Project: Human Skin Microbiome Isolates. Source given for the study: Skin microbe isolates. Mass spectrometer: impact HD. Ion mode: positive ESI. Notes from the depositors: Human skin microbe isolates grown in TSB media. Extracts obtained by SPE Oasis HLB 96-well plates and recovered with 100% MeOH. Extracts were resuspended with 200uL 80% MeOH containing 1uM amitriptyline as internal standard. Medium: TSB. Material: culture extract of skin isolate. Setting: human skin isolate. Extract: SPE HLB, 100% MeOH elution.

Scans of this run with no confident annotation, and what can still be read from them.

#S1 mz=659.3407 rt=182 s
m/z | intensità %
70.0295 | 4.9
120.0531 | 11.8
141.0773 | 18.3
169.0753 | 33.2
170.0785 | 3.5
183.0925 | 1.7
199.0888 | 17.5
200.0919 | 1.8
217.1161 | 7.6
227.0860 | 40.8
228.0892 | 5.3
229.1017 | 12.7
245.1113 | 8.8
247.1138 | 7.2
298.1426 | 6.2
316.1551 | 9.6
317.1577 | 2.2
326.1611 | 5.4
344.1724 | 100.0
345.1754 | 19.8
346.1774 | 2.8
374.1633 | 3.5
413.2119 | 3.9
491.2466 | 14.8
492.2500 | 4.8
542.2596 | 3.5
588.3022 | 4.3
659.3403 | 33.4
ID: Ion formula probably C32H47N6O9+. This spectrum alone may not be enough to confirm it.
Peak assignments: m/z 70.0295 C3H4NO+; m/z 141.0773 C5H9N4O+; m/z 169.0753 C11H9N2+; m/z 227.0860 C18H11+; m/z 229.1017 C18H13+; m/z 326.1611 C17H20N5O2+; m/z 344.1724 C17H22N5O3+; m/z 491.2466 C19H35N6O9+; m/z 588.3022 C29H42N5O8+ (loss of C3H5NO); m/z 659.3403 C32H47N6O9+ precursor
Ranked candidates for C32H46N6O9 [M+H]+: CC(N)C(=O)N1CCCC1C(=O)NC(Cc1ccccc1)C(=O)N1CCCC1C(=O)NC(CCC(=O)O)C(=O)NC(C(=O)O)C(C)C (in silico) (0.15); none of these (0.85)

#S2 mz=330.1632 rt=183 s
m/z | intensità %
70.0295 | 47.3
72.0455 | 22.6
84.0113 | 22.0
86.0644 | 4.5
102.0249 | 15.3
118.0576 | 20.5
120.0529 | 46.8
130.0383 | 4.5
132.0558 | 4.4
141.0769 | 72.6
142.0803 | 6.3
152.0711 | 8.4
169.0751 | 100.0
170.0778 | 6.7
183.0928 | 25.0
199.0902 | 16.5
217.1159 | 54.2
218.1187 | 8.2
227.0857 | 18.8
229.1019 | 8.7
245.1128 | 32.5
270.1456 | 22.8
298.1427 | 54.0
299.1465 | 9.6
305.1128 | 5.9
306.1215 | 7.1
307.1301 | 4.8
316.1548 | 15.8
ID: Low-mass fragments fit 141.0769 C5H9N4O+.

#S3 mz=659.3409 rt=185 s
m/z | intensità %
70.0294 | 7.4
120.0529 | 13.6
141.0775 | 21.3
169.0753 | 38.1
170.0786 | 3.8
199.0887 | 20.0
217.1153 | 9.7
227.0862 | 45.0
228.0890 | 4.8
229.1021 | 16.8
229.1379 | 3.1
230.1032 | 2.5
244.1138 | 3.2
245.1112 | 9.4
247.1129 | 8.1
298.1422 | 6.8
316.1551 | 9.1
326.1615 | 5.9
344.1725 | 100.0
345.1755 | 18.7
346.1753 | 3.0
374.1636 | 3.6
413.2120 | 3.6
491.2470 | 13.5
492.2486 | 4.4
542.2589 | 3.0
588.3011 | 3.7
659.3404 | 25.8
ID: Ion formula probably C32H47N6O9+. This spectrum alone may not be enough to confirm it.
Peak assignments: m/z 70.0294 C3H4NO+; m/z 141.0775 C5H9N4O+; m/z 169.0753 C11H9N2+; m/z 326.1615 C17H20N5O2+; m/z 344.1725 C17H22N5O3+; m/z 491.2470 C19H35N6O9+; m/z 659.3404 C32H47N6O9+ precursor
Ranked candidates for C32H46N6O9 [M+H]+: CC(N)C(=O)N1CCCC1C(=O)NC(Cc1ccccc1)C(=O)N1CCCC1C(=O)NC(CCC(=O)O)C(=O)NC(C(=O)O)C(C)C (in silico) (0.15); none of these (0.85)

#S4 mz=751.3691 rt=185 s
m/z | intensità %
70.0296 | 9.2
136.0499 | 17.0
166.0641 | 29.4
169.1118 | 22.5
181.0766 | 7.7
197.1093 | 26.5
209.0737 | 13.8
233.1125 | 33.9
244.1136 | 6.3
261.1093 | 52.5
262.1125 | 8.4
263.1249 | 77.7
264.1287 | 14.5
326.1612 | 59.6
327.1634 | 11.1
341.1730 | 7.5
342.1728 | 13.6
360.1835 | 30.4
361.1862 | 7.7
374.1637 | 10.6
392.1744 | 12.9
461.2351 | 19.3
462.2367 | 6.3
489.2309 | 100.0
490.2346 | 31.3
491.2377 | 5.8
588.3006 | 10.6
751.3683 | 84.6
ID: Ion formula probably C38H51N6O10+. This spectrum alone may not be enough to confirm it.
Peak assignments: m/z 70.0296 C3H4NO+; m/z 136.0499 C6H6N3O+; m/z 181.0766 C12H9N2+; m/z 233.1125 C9H17N2O5+; m/z 244.1136 C6H18N3O7+; m/z 261.1093 C11H13N6O2+; m/z 263.1249 C11H15N6O2+; m/z 326.1612 C17H20N5O2+; m/z 341.1730 C17H21N6O2+; m/z 342.1728 C23H22N2O+•; m/z 360.1835 C23H24N2O2+•; m/z 461.2351 C18H33N6O8+; m/z 489.2309 C19H33N6O9+; m/z 751.3683 C38H51N6O10+ precursor
Ranked candidates for C38H50N6O10 [M+H]+: CC(C)C(NC(=O)C1CCCN1C(=O)C(N)Cc1ccc(O)cc1)C(=O)NC(CCC(=O)O)C(=O)N1CCCC1C(=O)NC(Cc1ccccc1)C(=O)O (0.42); none of these (0.58)

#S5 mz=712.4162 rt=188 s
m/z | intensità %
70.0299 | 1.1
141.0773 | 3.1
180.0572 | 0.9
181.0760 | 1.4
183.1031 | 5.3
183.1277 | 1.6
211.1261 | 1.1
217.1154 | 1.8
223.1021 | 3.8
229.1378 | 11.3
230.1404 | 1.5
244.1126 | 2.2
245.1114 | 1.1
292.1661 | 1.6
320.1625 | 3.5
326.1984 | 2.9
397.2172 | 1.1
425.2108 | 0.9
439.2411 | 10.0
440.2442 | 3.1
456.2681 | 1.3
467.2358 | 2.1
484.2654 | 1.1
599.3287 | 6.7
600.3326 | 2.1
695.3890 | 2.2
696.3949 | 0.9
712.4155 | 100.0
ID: Precursor loses NH3 to 695.3890. Low-mass fragments fit 141.0773 C5H9N4O+.

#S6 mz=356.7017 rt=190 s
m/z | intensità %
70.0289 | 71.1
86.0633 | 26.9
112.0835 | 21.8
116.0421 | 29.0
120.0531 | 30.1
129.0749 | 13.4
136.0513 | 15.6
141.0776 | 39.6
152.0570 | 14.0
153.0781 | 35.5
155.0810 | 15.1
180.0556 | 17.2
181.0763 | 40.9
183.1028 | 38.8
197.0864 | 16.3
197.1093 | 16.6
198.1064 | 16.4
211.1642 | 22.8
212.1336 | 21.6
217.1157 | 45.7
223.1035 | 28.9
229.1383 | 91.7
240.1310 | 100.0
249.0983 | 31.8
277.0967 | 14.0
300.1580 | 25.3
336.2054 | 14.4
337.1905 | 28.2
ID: Low-mass fragments fit 141.0776 C5H9N4O+, 70.0289 C3H4NO+.

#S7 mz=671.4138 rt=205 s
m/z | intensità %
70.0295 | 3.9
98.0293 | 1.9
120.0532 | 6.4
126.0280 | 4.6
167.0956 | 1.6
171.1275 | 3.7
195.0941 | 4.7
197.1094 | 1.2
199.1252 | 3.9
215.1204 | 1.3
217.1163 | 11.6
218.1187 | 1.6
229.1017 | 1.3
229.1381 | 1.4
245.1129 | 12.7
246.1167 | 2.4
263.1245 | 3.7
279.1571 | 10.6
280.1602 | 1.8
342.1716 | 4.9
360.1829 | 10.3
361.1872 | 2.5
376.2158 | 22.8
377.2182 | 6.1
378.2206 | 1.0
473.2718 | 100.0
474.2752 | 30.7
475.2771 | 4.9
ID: Ion formula probably C35H55N6O7+. This spectrum alone may not be enough to confirm it.
Peak assignments: m/z 245.1129 C10H17N2O5+; m/z 279.1571 C12H19N6O2+; m/z 342.1716 C21H20N5+; m/z 360.1829 C21H22N5O+; m/z 376.2158 C24H28N2O2+•; m/z 473.2718 C20H37N6O7+

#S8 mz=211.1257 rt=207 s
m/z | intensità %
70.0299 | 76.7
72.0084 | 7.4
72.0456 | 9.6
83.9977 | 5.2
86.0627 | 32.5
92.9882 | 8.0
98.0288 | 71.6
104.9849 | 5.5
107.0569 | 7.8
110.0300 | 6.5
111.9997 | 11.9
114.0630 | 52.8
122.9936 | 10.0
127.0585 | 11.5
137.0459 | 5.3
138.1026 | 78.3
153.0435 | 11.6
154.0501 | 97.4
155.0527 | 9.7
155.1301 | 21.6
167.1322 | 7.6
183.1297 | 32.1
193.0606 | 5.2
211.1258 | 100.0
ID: Precursor loses CO to 183.1297.

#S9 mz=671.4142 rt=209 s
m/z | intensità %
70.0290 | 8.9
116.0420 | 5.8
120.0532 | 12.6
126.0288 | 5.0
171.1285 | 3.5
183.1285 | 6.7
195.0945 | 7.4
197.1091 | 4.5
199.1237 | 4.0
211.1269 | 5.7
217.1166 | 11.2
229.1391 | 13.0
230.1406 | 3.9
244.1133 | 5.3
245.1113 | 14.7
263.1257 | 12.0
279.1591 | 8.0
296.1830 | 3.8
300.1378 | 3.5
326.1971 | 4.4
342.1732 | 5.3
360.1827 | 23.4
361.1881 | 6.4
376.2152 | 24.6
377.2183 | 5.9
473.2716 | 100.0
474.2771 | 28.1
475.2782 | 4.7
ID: Ion formula probably C35H55N6O7+. This spectrum alone may not be enough to confirm it.
Peak assignments: m/z 70.0290 C3H4NO+; m/z 244.1133 C6H18N3O7+; m/z 245.1113 C8H15N5O4+•; m/z 263.1257 C11H15N6O2+; m/z 279.1591 C16H23O4+; m/z 360.1827 C21H22N5O+; m/z 376.2152 C24H28N2O2+•; m/z 473.2716 C20H37N6O7+

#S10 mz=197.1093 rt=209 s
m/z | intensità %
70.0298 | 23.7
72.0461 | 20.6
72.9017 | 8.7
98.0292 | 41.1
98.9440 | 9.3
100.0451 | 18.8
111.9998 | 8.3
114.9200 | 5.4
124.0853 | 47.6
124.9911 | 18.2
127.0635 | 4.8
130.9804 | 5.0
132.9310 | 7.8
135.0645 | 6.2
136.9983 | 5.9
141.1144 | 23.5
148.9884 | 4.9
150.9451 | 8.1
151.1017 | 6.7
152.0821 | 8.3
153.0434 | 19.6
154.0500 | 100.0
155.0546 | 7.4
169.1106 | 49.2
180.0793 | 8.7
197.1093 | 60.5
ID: Unknown.

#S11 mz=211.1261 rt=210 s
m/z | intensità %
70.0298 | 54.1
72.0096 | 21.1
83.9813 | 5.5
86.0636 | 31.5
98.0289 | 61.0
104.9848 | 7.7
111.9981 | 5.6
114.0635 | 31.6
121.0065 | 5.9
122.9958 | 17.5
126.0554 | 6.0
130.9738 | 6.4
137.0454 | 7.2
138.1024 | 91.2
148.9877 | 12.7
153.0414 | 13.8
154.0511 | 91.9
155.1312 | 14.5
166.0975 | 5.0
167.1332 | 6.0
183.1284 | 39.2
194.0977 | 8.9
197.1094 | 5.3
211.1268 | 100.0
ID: No annotation.

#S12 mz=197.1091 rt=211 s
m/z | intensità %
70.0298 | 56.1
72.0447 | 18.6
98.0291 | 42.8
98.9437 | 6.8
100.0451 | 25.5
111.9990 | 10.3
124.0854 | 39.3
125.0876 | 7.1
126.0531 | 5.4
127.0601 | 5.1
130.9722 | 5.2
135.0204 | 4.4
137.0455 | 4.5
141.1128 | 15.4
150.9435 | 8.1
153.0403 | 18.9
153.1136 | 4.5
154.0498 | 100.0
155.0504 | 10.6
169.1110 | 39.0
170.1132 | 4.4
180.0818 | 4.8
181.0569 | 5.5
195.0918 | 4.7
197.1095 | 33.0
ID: Unassigned.

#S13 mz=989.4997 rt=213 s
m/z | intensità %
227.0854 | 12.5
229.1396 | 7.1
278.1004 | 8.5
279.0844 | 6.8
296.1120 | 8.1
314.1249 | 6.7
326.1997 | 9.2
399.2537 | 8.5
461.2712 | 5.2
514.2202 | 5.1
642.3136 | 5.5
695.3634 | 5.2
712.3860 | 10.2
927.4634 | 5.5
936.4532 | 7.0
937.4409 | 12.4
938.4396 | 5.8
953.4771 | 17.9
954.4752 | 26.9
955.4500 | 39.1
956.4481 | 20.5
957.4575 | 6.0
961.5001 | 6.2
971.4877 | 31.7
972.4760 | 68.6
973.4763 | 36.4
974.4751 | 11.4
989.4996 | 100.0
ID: Precursor loses H2O to 971.4877, 2 H2O to 953.4771.

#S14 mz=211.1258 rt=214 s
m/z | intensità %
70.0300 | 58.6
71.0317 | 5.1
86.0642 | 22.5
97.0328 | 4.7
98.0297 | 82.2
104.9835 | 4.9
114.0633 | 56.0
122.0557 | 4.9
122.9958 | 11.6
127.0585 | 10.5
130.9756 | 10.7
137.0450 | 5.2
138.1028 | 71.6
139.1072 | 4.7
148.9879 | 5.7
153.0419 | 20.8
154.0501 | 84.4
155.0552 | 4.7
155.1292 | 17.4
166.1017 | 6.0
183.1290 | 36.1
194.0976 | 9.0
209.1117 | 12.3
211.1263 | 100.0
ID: Unknown.

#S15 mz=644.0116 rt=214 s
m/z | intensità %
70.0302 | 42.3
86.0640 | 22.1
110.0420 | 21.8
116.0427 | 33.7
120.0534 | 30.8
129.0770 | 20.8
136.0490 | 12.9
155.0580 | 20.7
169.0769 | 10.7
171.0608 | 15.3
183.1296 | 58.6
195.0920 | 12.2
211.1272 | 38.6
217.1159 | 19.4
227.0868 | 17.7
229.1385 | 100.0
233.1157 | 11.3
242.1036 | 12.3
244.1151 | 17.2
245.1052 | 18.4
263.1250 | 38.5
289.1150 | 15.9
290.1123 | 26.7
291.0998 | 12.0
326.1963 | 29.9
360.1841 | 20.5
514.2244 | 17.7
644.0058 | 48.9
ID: Unknown.
